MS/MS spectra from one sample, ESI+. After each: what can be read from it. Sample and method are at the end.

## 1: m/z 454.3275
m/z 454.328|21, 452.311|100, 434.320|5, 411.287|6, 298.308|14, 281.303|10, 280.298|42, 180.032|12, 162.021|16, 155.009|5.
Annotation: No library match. Formula candidates: C22H49NO6P+ (score 0.31, explains 83%). Eluted at 489 s.

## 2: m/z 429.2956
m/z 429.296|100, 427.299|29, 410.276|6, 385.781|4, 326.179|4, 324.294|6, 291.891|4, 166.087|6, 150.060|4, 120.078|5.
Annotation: Ion formula probably C25H42NaO4+. Another ion of the same compound would help confirm this. Eluted at 587 s.

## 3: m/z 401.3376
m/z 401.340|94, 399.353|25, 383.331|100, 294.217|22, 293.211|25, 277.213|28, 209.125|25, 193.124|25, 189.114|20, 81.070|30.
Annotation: Ion formula probably C27H45O2+. Much of the strong signal is not assigned to this ion. Eluted at 381 s.

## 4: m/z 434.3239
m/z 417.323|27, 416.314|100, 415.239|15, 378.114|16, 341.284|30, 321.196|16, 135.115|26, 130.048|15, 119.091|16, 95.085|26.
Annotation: Ion formula probably C26H44NO4+. Eluted at 416 s.

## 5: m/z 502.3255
m/z 502.326|100 "precursor", 500.316|7, 499.372|7, 499.321|6, 445.262|8 "C21H43NaO6P+", 444.261|11, 443.253|44 "C21H41NaO6P+", 365.300|9, 361.274|5 "C23H37O3+", 104.106|26 "C5H14NO+".
Annotation: A weak lead: LPC O-16:1, C24H50NO6P, [M+Na]+. Estimated probability 0.58. Eluted at 468 s.

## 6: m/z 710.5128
m/z 710.511|100 "precursor", 708.515|31, 696.577|25, 361.275|95, 351.245|41, 350.245|53, 264.263|32, 252.264|35 "C17H34N+", 184.071|30 "C5H15NO4P+", 121.100|26 "C9H13+".
Annotation: Ion formula probably C40H73NO7P+. This scan alone may not settle the call. Estimated probability 0.89. Eluted at 778 s.

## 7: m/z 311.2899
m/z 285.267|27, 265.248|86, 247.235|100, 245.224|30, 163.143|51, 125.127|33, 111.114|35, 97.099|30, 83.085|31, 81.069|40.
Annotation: Ion formula probably C20H39O2+. This scan alone may not settle the call. Much of the strong signal is not assigned to this ion. Eluted at 901 s.

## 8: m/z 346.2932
m/z 329.267|66 "C19H37O4+", 329.197|33, 311.255|60 "C19H35O3+", 311.188|51, 293.174|15, 238.225|24, 237.219|100 "C16H29O+", 219.208|42 "C16H27+", 135.115|21 "C10H15+", 121.100|14 "C9H13+".
Annotation: Likely the lipid MG 16:1 (C19H36O4, [M+NH4]+). Estimated probability 0.78. Eluted at 528 s.

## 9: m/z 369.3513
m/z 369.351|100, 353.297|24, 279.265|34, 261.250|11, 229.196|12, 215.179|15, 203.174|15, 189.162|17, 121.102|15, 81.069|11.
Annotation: Ion formula probably C27H45+. This scan alone may not settle the call. Eluted at 611 s.

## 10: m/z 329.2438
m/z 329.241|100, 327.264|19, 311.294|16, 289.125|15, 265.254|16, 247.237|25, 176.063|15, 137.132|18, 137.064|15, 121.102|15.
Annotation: Ion formula probably C22H33O2+. This scan alone may not settle the call. Eluted at 419 s.

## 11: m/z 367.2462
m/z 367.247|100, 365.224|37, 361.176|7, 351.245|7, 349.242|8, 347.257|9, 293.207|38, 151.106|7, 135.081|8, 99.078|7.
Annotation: Ion formula probably C21H35O5+. This scan alone may not settle the call. Eluted at 394 s.

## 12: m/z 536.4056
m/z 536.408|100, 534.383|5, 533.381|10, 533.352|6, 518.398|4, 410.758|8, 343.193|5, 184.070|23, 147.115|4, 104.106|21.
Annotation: Ion formula C28H59NO6P+; adduct and structure open. Eluted at 532 s.

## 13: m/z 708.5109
m/z 708.507|31 "precursor", 706.542|31, 664.449|14 "C34H67NO9P+", 663.458|14 "C35H68O9P+", 607.387|21 "C31H60O9P+", 551.327|12 "C27H52O9P+", 496.268|11, 495.265|20 "C23H44O9P+", 439.205|13 "C19H36O9P+", 184.072|100 "C5H15NO4P+".
Annotation: Ion C37H75NO9P+, likely [M+H]+ of C37H74NO9P; structure open. Estimated probability 0.86. Eluted at 666 s.

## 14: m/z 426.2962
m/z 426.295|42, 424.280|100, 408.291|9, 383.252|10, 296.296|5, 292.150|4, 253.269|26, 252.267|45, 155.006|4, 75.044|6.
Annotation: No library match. Formula candidates: C27H40NO3+ (score 0.16, explains 55%). Low-mass fragments fit 75.044 C3H7O2+. Eluted at 435 s.

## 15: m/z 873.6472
m/z 441.277|30, 440.274|79, 437.190|35 "C26H29O6+", 419.312|84 "C26H43O4+", 402.310|32, 401.306|100, 383.294|87 "C26H39O2+", 355.261|33 "C24H35O2+", 337.252|32 "C24H33O+", 299.257|40 "C18H35O3+".
Annotation: Ion formula probably C52H89O10+. This scan alone may not settle the call. Estimated probability 0.61. Eluted at 416 s.
Possible structures for C26H44O5 [2M+H]+ (probability): CCOC(=O)CCC(C)C1CCC2C3C(O)C(O)C4CC(O)CCC4(C)C3CCC12C, p=0.30 | none of these, p=0.70

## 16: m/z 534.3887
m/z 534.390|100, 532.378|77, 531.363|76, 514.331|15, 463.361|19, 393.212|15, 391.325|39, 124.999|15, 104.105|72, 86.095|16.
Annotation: Ion formula probably C28H57NO6P+. Eluted at 497 s.

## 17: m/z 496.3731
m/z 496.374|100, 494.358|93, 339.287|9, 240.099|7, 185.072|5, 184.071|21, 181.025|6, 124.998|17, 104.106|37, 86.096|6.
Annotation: Ion formula C25H55NO6P+; adduct and structure open. Eluted at 494 s.

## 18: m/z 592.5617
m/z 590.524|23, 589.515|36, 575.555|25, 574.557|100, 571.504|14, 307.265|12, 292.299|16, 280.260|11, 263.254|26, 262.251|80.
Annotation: Ion formula probably C38H74NO3+. Eluted at 733 s.

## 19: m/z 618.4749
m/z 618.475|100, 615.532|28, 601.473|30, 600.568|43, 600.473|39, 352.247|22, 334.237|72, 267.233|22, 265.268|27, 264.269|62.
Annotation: Ion formula probably C34H68NO6S+. Eluted at 731 s.

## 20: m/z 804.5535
m/z 804.555|16 "precursor", 802.561|5, 750.506|6 "C42H73NO8P+", 749.510|8 "C43H74O8P+", 625.516|12, 604.537|5, 185.075|7, 184.071|100 "C5H15NO4P+", 146.981|19, 124.997|7.
Annotation: Likely the lipid PC 38:7 (C46H78NO8P, [M+H]+). This scan alone may not settle the call. Estimated probability 0.88. Eluted at 677 s.

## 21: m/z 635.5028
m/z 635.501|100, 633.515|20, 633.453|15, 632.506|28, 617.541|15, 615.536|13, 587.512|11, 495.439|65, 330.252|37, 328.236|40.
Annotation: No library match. No confident formula. Eluted at 720 s.

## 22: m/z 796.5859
m/z 796.586|22 "precursor", 794.606|4, 793.600|5, 792.586|5, 185.074|5, 184.072|100 "C5H15NO4P+", 124.999|4.
Annotation: Ion formula probably C45H83NO8P+. This scan alone may not settle the call. Estimated probability 0.89. Eluted at 716 s.

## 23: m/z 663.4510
m/z 663.453|100 "precursor", 661.522|19, 607.388|37 "C38H56O4P+", 552.329|24, 551.330|64, 496.268|17, 495.266|65 "C30H40O4P+", 439.202|39 "C26H32O4P+", 383.139|34 "C22H24O4P+", 327.075|20.
Annotation: Likely Tris(2,4-di-tert-butylphenyl)phosphate, CC(C)(C)c1ccc(OP(=O)(Oc2ccc(C(C)(C)C)cc2C(C)(C)C)Oc2ccc(C(C)(C)C)cc2C(C)(C)C)c(C(C)(C)C)c1 (C42H63O4P, [M+H]+). Estimated probability 0.81. Eluted at 673 s.
Possible structures for C42H63O4P [M+H]+ (probability): Tris(2,4-di-tert-butylphenyl)phosphate, CC(C)(C)c1ccc(OP(=O)(Oc2ccc(C(C)(C)C)cc2C(C)(C)C)Oc2ccc(C(C)(C)C)cc2C(C)(C)C)c(C(C)(C)C)c1, p=0.81 | none of these, p=0.19

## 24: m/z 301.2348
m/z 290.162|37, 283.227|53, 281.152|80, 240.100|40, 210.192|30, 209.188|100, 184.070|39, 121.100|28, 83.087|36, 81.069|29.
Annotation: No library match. No confident formula. Eluted at 457 s.

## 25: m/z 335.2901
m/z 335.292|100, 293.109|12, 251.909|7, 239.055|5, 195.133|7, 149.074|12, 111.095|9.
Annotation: Ion formula probably C20H40NaO2+. Another ion of the same compound would help confirm this. Eluted at 777 s.

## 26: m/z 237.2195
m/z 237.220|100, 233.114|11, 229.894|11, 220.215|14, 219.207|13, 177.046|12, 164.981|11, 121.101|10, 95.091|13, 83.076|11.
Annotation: Ion formula probably C16H29O+. Eluted at 530 s.

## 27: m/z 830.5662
m/z 830.566|100 "precursor", 828.554|6, 772.499|14, 771.491|27 "C43H73NaO8P+", 648.505|13, 647.500|31, 625.519|6, 184.071|17, 146.979|22 "C2H5NaO4P+", 86.096|10 "C5H12N+".
Annotation: Ion C46H82NNaO8P+, likely [M+Na]+ of C46H82NO8P; structure open. Class: Glycerophospholipids. Estimated probability 0.71. Eluted at 616 s.

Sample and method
Sample origin: Mus musculus
Instrument: maXis
Study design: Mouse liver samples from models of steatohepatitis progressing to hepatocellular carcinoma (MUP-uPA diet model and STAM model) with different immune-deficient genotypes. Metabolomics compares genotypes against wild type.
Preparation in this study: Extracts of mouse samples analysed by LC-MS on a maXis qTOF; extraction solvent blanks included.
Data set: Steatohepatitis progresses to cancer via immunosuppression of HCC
